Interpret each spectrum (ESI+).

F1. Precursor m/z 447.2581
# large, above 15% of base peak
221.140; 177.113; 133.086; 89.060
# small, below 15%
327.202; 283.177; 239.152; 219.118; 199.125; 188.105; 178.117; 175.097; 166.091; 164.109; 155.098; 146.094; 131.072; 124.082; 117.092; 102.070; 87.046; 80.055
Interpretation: Low-mass fragments fit 89.060 C4H9O2+, 87.046 C4H7O2+. Possible markers: 89.060 (polyethylene glycol unit). No formula scored well. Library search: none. Retention 3.7 min.

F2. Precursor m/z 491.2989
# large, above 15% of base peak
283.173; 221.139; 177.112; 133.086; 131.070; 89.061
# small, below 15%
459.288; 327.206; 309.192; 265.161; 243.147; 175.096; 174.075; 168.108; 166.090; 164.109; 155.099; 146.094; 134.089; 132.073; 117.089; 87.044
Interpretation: Low-mass fragments fit 89.061 C4H9O2+, 87.044 C4H7O2+. Possible markers: 89.061 (polyethylene glycol unit). No formula scored well. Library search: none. Retention 3.8 min.

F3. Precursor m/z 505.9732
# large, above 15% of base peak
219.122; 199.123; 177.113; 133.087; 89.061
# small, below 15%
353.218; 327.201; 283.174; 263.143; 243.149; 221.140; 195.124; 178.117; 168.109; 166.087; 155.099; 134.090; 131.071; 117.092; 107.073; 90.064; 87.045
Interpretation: Low-mass fragments fit 89.061 C4H9O2+, 87.045 C4H7O2+. Possible markers: 89.061 (polyethylene glycol unit). No formula scored well. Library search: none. Retention 3.8 min.

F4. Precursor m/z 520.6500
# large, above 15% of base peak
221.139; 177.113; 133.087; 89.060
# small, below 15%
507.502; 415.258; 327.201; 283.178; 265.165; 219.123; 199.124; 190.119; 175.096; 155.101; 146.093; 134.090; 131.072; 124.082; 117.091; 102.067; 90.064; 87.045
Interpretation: Low-mass fragments fit 89.060 C4H9O2+, 87.045 C4H7O2+. Possible markers: 89.060 (polyethylene glycol unit). No formula scored well. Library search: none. Retention 3.8 min.

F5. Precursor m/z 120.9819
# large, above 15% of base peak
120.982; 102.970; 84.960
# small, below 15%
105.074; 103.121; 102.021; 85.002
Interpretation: Likely inorganic or metal-containing ion. Retention 4.0 min.

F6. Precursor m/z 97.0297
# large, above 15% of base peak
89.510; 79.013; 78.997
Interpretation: Best ion formula, uncertain: C5H5O2+. This scan alone may not settle the call. Retention 4.0 min.

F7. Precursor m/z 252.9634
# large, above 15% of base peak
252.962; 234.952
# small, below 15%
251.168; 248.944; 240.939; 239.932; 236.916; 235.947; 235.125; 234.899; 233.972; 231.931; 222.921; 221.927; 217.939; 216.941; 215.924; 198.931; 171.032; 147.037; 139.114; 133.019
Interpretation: Likely inorganic or metal-containing ion. Retention 4.0 min.

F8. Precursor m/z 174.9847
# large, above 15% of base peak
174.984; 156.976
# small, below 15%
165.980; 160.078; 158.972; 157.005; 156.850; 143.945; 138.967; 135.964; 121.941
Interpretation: Likely inorganic or metal-containing ion. This scan alone may not settle the call. Retention 4.1 min.

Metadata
Organism or sample type: Homo sapiens
MS platform: maXis
Clinical group: healthy
Extract: ethanol-water 1:1
Method: C18 reverse phase, ESI positive, maXis
Material: facial skin swab
Study: Shiseido skin samples
Tags: skin, beauty products
Repository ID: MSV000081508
